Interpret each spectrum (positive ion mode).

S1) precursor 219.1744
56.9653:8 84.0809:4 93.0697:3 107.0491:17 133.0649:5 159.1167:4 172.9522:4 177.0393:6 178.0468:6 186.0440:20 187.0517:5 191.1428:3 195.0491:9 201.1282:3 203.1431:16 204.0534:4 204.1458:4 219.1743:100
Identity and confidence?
Mass differences fit C2H4 to 191.1428. Fragments with one fitting formula: 159.1167 C12H15+, 93.0697 C7H9+. It comes off at 182 s.

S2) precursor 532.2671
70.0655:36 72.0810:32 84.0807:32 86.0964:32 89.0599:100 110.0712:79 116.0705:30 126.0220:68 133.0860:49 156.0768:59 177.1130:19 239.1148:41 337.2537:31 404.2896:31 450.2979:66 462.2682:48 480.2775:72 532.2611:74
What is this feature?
Fragments with one fitting formula: 116.0705 C5H10NO2+, 89.0599 C4H9O2+, 86.0964 C5H12N+, 84.0807 C5H10N+, 72.0810 C4H10N+, 70.0655 C4H8N+. It comes off at 182 s.

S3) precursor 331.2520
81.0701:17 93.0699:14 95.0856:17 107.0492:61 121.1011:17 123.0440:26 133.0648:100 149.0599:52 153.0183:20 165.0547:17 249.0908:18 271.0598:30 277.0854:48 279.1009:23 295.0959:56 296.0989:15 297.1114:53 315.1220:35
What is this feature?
Fragments with one fitting formula: 95.0856 C7H11+, 93.0699 C7H9+, 81.0701 C6H9+. It comes off at 182 s.

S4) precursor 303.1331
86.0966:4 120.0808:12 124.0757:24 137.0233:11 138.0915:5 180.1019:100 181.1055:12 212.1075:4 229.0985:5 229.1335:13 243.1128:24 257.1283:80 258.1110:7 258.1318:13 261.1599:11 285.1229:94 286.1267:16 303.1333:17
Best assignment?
Ion formula C16H19N2O4+; adduct and structure open. A better scan would help confirm this. (p = 0.95). It comes off at 183 s.
Assigned peaks: m/z 86.0966 C5H12N+; m/z 120.0808 C8H10N+; m/z 124.0757 C7H10NO+; m/z 137.0233 C7H5O3+; m/z 138.0915 C8H12NO+; m/z 180.1019 C10H14NO2+; m/z 212.1075 C14H14NO+ (C2H5NO3 lost); m/z 229.0985 C13H13N2O2+ (C3H6O2 lost); m/z 229.1335 C14H17N2O+ (C2H2O3 lost); m/z 243.1128 C14H15N2O2+ (C2H4O2 lost); m/z 257.1283 C15H17N2O2+ (CH2O2 lost); m/z 258.1110 C15H16NO3+ (CH3NO lost); m/z 285.1229 C16H17N2O3+ (H2O lost); m/z 303.1333 precursor

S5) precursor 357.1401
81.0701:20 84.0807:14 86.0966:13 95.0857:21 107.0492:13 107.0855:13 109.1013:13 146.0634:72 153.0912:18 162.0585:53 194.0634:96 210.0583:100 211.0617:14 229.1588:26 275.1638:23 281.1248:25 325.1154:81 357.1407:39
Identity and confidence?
Best ion formula, uncertain: C17H22N2NaO5+. This ion alone may not settle the call. It comes off at 183 s.

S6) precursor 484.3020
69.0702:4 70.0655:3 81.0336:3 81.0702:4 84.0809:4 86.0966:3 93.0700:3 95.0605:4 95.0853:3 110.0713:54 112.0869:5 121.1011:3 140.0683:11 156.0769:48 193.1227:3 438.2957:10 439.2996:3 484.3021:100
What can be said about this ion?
Likely formula C24H41N3O7 ([M+H]+, ion C24H42N3O7+). Class: Carboxylic acids and derivatives. (p = 0.76). It comes off at 183 s.
Structure candidates for C24H41N3O7 [M+H]+, most likely first: CC(CCCCCCCCCC(=O)NC(Cc1cnc[nH]1)C(=O)O)OC1OC(C)C(O)CC1O (in silico), p=0.11; not listed, p=0.89
Assigned peaks: m/z 69.0702 C5H9+; m/z 70.0655 C4H8N+; m/z 81.0336 C5H5O+; m/z 81.0702 C6H9+; m/z 84.0809 C5H10N+; m/z 86.0966 C5H12N+; m/z 93.0700 C7H9+; m/z 95.0605 C5H7N2+; m/z 95.0853 C7H11+; m/z 110.0713 C5H8N3+; m/z 112.0869 C5H10N3+; m/z 156.0769 C6H10N3O2+; m/z 193.1227 C12H17O2+; m/z 438.2957 C23H40N3O5+ (CH2O2 lost); m/z 484.3021 precursor

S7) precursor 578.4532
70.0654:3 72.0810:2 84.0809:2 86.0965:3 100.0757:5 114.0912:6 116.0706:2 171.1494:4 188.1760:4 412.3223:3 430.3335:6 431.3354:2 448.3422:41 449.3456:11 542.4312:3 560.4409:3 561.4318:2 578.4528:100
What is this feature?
Tentatively CC(=O)NCCCCNCCCNC(=O)CCC(C)C1CCC2C3C(O)C(O)C4CC(O)CCC4(C)C3CCC12C (C33H59N3O5, [M+H]+). Class: Steroids and steroid derivatives. (p = 0.54). It comes off at 184 s.
Structure candidates for C33H59N3O5 [M+H]+, most likely first: CC(=O)NCCCCNCCCNC(=O)CCC(C)C1CCC2C3C(O)C(O)C4CC(O)CCC4(C)C3CCC12C, p=0.54; N-acetyl-spermidine-CA, CC(=O)NCCCCNCCCNC(=O)CCC(C)C1CCC2C3C(O)CC4CC(O)CCC4(C)C3CC(O)C12C, p=0.05; not listed, p=0.41
Assigned peaks: m/z 70.0654 C4H8N+; m/z 72.0810 C4H10N+; m/z 84.0809 C5H10N+; m/z 86.0965 C5H12N+; m/z 100.0757 C5H10NO+; m/z 114.0912 C6H12NO+; m/z 171.1494 C9H19N2O+; m/z 188.1760 C9H22N3O+; m/z 430.3335 C27H44NO3+; m/z 448.3422 C27H46NO4+; m/z 542.4312 C33H56N3O3+ (2 H2O lost); m/z 560.4409 C33H58N3O4+ (H2O lost); m/z 578.4528 precursor

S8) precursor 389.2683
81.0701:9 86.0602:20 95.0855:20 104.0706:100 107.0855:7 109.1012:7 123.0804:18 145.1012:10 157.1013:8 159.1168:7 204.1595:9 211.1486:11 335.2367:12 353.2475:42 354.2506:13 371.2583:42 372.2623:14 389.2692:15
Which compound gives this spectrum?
Best ion formula, uncertain: C24H37O4+. It comes off at 185 s.

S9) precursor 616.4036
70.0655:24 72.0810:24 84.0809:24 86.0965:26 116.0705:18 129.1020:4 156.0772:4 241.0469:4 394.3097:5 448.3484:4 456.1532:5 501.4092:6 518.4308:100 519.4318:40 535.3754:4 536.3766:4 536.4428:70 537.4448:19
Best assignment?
Likely formula C31H57N3O7S ([M+H]+, ion C31H58N3O7S+). Class: Steroids and steroid derivatives. (p = 0.82). It comes off at 189 s.
Structure candidates for C31H57N3O7S [M+H]+, most likely first: CC(CCC(=O)NCCCCNCCCN)C1CCC2C3C(O)CC4CC(OS(=O)(=O)O)CCC4(C)C3CC(O)C12C (in silico), p=0.07; CC(CCC(=O)NCCCNCCCCN)C1CCC2C3C(O)CC4CC(OS(=O)(=O)O)CCC4(C)C3CC(O)C12C (in silico), p=0.07; not listed, p=0.86
Assigned peaks: m/z 70.0655 C4H8N+; m/z 72.0810 C4H10N+; m/z 84.0809 C5H10N+; m/z 86.0965 C5H12N+; m/z 116.0705 C5H10NO2+; m/z 129.1020 C6H13N2O+; m/z 394.3097 C19H44N3O3S+; m/z 501.4092 C28H57N2O3S+; m/z 518.4308 C31H56N3O3+ (H2O4S lost); m/z 536.4428 C31H58N3O4+ (SO3 lost)

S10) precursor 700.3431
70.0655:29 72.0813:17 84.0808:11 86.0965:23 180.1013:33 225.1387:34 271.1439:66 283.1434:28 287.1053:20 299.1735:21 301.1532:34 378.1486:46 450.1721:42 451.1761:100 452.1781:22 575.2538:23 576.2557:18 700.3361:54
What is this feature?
Fragments with one fitting formula: 86.0965 C5H12N+, 84.0808 C5H10N+, 72.0813 C4H10N+, 70.0655 C4H8N+. It comes off at 189 s.

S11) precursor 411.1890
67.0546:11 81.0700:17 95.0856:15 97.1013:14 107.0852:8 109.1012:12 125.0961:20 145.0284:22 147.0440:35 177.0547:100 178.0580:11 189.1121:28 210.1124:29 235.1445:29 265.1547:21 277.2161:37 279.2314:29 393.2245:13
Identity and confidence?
[M+H]+ of C23H26N2O5; a weak lead is COc1cc(C=CC(=O)NCCCCNC(=O)C=Cc2ccc(O)cc2)ccc1O or something close to it. Class: Cinnamic acids and derivatives. (p = 0.51). It comes off at 189 s.
Structure candidates for C23H26N2O5 [M+H]+, most likely first: COc1cc(C=CC(=O)NCCCCNC(=O)C=Cc2ccc(O)cc2)ccc1O, p=0.24; Coumaroyl feruloylputrescine, COc1cc(C=CC(=O)N(CCCCN)C(=O)C=Cc2ccc(O)cc2)ccc1O, p=0.03; not listed, p=0.73
Assigned peaks: m/z 67.0546 C5H7+; m/z 81.0700 C6H9+; m/z 95.0856 C7H11+; m/z 97.1013 C7H13+; m/z 107.0852 C8H11+; m/z 109.1012 C8H13+; m/z 125.0961 C8H13O+; m/z 145.0284 C9H5O2+; m/z 147.0440 C9H7O2+; m/z 177.0547 C10H9O3+; m/z 189.1121 C9H17O4+; m/z 210.1124 C11H16NO3+; m/z 235.1445 C13H19N2O2+; m/z 265.1547 C14H21N2O3+

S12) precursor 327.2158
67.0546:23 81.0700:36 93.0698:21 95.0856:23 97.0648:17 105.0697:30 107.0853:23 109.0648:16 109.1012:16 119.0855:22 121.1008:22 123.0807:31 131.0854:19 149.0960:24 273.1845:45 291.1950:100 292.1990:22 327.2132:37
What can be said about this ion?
Mass differences fit 2 H2O to 291.1950, 3 H2O to 273.1845. Fragments with one fitting formula: 131.0854 C10H11+, 119.0855 C9H11+, 109.1012 C8H13+, 107.0853 C8H11+, 105.0697 C8H9+, 95.0856 C7H11+, 93.0698 C7H9+, 81.0700 C6H9+, 67.0546 C5H7+. It comes off at 190 s.

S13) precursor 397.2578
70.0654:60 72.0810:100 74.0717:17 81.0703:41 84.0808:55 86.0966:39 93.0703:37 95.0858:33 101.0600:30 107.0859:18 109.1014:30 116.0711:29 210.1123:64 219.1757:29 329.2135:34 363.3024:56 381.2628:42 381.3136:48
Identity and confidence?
Fragments with one fitting formula: 116.0711 C5H10NO2+, 109.1014 C8H13+, 107.0859 C8H11+, 95.0858 C7H11+, 93.0703 C7H9+, 86.0966 C5H12N+, 84.0808 C5H10N+, 81.0703 C6H9+, 74.0717 C2H8N3+, 72.0810 C4H10N+, 70.0654 C4H8N+. It comes off at 190 s.

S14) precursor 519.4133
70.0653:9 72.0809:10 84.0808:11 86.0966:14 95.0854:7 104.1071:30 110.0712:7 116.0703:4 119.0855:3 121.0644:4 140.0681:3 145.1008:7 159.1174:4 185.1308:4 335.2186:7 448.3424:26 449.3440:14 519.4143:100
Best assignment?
Fragments with one fitting formula: 159.1174 C12H15+, 145.1008 C11H13+, 119.0855 C9H11+, 116.0703 C5H10NO2+, 104.1071 C5H14NO+, 95.0854 C7H11+, 86.0966 C5H12N+, 84.0808 C5H10N+, 72.0809 C4H10N+, 70.0653 C4H8N+. It comes off at 191 s.

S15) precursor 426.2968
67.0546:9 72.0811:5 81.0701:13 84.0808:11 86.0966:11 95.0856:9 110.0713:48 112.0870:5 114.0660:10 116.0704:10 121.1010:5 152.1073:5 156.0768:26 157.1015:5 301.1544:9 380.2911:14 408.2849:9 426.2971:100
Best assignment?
Mass differences fit H2O to 408.2849, CH2O2 to 380.2911. Formula candidates: C22H40N3O5+ (95% of fragment height). Top candidate: [M+H]+ of C22H39N3O5. Assuming C22H40N3O5+: fragments: 408.2849 C22H38N3O4+, 380.2911 C21H38N3O3+, 157.1015 C12H13+, 156.0768 C6H10N3O2+, 152.1073 C9H14NO+, 116.0704 C5H10NO2+, 114.0660 C4H8N3O+, 112.0870 C5H10N3+, 110.0713 C5H8N3+, 95.0856 C7H11+, 86.0966 C5H12N+, 84.0808 C5H10N+, 81.0701 C6H9+, 72.0811 C4H10N+, 67.0546 C5H7+. It comes off at 191 s.

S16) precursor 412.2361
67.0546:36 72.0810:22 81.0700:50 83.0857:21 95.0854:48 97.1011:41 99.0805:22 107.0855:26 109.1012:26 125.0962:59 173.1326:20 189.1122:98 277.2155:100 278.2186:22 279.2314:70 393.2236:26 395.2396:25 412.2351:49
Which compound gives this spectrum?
Best ion formula, uncertain: C18H38NO7S+. (p = 0.72). It comes off at 192 s.
Assigned peaks: m/z 67.0546 C5H7+; m/z 81.0700 C6H9+; m/z 83.0857 C6H11+; m/z 95.0854 C7H11+; m/z 97.1011 C7H13+; m/z 99.0805 C6H11O+; m/z 107.0855 C8H11+; m/z 109.1012 C8H13+; m/z 125.0962 C8H13O+; m/z 173.1326 C13H17+; m/z 189.1122 C9H17O4+; m/z 412.2351 precursor

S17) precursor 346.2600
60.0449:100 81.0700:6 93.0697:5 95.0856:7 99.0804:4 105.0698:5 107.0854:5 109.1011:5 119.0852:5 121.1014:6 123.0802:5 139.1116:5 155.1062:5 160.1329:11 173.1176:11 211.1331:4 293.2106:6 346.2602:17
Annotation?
Formula candidates: C18H36NO5+ (96% of fragment height). Assuming C18H36NO5+: fragment formulas: 293.2106 C18H29O3+, 173.1176 C9H17O3+, 160.1329 C8H18NO2+, 155.1062 C9H15O2+, 139.1116 C9H15O+, 123.0802 C8H11O+, 119.0852 C9H11+, 109.1011 C8H13+, 107.0854 C8H11+, 105.0698 C8H9+, 99.0804 C6H11O+, 95.0856 C7H11+, 93.0697 C7H9+, 81.0700 C6H9+. It comes off at 192 s.

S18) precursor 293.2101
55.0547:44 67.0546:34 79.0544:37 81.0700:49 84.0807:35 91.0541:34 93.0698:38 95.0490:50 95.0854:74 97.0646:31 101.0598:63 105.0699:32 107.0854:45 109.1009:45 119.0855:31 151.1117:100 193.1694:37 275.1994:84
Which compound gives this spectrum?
Mass differences fit H2O to 275.1994. Fragments with one fitting formula: 119.0855 C9H11+, 109.1009 C8H13+, 107.0854 C8H11+, 105.0699 C8H9+, 95.0854 C7H11+, 93.0698 C7H9+, 91.0541 C7H7+, 84.0807 C5H10N+, 81.0700 C6H9+, 79.0544 C6H7+, 67.0546 C5H7+, 55.0547 C4H7+. It comes off at 193 s.

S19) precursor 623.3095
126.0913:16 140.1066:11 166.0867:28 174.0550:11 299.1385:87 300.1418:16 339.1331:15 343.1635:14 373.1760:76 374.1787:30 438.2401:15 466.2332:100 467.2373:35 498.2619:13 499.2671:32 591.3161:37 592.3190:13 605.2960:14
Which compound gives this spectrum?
Likely formula C33H42N4O8 ([M+H]+, ion C33H43N4O8+). Class: Tetrapyrroles and derivatives. A better scan would help confirm this. (p = 0.82). It comes off at 193 s.
Assigned peaks: m/z 126.0913 C7H12NO+; m/z 140.1066 C8H14NO+; m/z 166.0867 C9H12NO2+; m/z 174.0550 C10H8NO2+; m/z 299.1385 C17H19N2O3+; m/z 339.1331 C19H19N2O4+; m/z 373.1760 C20H25N2O5+; m/z 466.2332 C26H32N3O5+; m/z 605.2960 C33H41N4O7+ (H2O lost)

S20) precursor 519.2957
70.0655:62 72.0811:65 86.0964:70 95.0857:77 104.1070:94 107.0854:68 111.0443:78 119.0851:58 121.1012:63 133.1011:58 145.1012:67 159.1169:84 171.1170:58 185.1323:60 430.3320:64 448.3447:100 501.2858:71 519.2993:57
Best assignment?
Mass differences fit H2O to 501.2858. Fragments with one fitting formula: 171.1170 C13H15+, 159.1169 C12H15+, 145.1012 C11H13+, 133.1011 C10H13+, 119.0851 C9H11+, 107.0854 C8H11+, 104.1070 C5H14NO+, 95.0857 C7H11+, 86.0964 C5H12N+, 72.0811 C4H10N+, 70.0655 C4H8N+. It comes off at 193 s.

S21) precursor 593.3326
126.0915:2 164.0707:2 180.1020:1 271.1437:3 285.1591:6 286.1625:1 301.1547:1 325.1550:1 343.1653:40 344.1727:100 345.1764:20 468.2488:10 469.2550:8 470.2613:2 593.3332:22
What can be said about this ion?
Likely formula C33H44N4O6 ([M+H]+, ion C33H45N4O6+). Class: Tetrapyrroles and derivatives. (p = 0.74). It comes off at 193 s.
Structure candidates for C33H44N4O6 [M+H]+, most likely first: CCC1=C(C)C(Cc2[nH]c(C=C3N=C(CC4NC(=O)C(C)C4CC)C(C)=C3CCC(=O)O)c(CCC(=O)O)c2C)NC1=O (in silico), p=0.16; not listed, p=0.84
Assigned peaks: m/z 285.1591 C17H21N2O2+; m/z 343.1653 C19H23N2O4+; m/z 344.1727 C19H24N2O4+•; m/z 468.2488 C26H34N3O5+; m/z 593.3332 precursor

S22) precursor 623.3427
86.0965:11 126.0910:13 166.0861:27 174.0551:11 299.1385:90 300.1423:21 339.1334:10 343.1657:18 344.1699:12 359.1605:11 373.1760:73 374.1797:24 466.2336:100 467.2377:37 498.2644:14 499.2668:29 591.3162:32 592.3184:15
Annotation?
Likely formula C34H46N4O7 ([M+H]+, ion C34H47N4O7+). Class: Tetrapyrroles and derivatives. (p = 0.82). It comes off at 194 s.
Assigned peaks: m/z 86.0965 C5H12N+; m/z 126.0910 C7H12NO+; m/z 166.0861 C9H12NO2+; m/z 174.0551 C10H8NO2+; m/z 299.1385 C17H19N2O3+; m/z 339.1334 C19H19N2O4+; m/z 343.1657 C19H23N2O4+; m/z 344.1699 C16H26NO7+; m/z 359.1605 C19H23N2O5+; m/z 373.1760 C20H25N2O5+; m/z 466.2336 C26H32N3O5+; m/z 498.2644 C32H36NO4+; m/z 499.2668 C29H39O7+; m/z 591.3162 C33H43N4O6+ (CH4O lost)

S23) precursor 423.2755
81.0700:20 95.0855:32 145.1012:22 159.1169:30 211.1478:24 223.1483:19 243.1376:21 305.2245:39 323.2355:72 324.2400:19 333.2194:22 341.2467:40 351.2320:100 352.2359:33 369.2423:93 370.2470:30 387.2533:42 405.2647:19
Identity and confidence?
Mass differences fit H2O to 405.2647, 2 H2O to 387.2533, 3 H2O to 369.2423. Fragments with one fitting formula: 159.1169 C12H15+, 145.1012 C11H13+, 95.0855 C7H11+, 81.0700 C6H9+. Formula candidates: C25H35N4O2+ (91% of fragment height). It comes off at 194 s.

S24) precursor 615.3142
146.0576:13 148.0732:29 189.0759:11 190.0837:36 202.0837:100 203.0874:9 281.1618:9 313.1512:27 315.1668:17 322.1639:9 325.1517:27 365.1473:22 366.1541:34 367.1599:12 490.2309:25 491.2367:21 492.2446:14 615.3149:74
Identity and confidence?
Tentatively Urobilinogen, CCC1=C(C)C(Cc2[nH]c(Cc3[nH]c(CC4NC(=O)C(C)=C4CC)c(C)c3CCC(=O)O)c(CCC(=O)O)c2C)NC1=O (C33H44N4O6, [M+Na]+). Class: Tetrapyrroles and derivatives. (p = 0.64). It comes off at 194 s.
Structure candidates for C33H44N4O6 [M+Na]+, most likely first: Urobilinogen, CCC1=C(C)C(Cc2[nH]c(Cc3[nH]c(CC4NC(=O)C(C)=C4CC)c(C)c3CCC(=O)O)c(CCC(=O)O)c2C)NC1=O, p=0.64; CCC1=C(C)C(Cc2[nH]c(Cc3[nH]c(CC4NC(=O)C(CC)=C4C)c(C)c3CCC(=O)O)c(CCC(=O)O)c2C)NC1=O, p=0.04; not listed, p=0.32
Assigned peaks: m/z 146.0576 C7H9NNaO+; m/z 148.0732 C7H11NNaO+; m/z 190.0837 C9H13NNaO2+; m/z 202.0837 C10H13NNaO2+; m/z 491.2367 C26H34N3NaO5+•; m/z 492.2446 C26H35N3NaO5+; m/z 615.3149 precursor

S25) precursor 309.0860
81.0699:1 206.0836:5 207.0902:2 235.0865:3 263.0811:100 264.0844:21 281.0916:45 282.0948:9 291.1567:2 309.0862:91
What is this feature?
[M+H]+ of C17H12N2O4, probably Flazin, O=C(O)c1cc2c([nH]c3ccccc32)c(-c2ccc(CO)o2)n1. (p = 0.75). It comes off at 194 s.
Structure candidates for C17H12N2O4 [M+H]+, most likely first: Flazin, O=C(O)c1cc2c([nH]c3ccccc32)c(-c2ccc(CO)o2)n1, p=0.75; not listed, p=0.25
Assigned peaks: m/z 263.0811 C16H11N2O2+ (CH2O2 lost); m/z 281.0916 C16H13N2O3+ (CO lost); m/z 309.0862 precursor

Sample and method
Species: Mus musculus
MS platform: Q Exactive
Preparation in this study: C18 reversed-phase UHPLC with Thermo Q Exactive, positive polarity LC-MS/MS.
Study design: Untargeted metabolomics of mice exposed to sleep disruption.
Strain: C57BL/6N
Method: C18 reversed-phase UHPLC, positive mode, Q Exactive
Treatment: sleep disruption (group not specified)
Study: ONR MouseStudy
Keywords: Sleep disruption
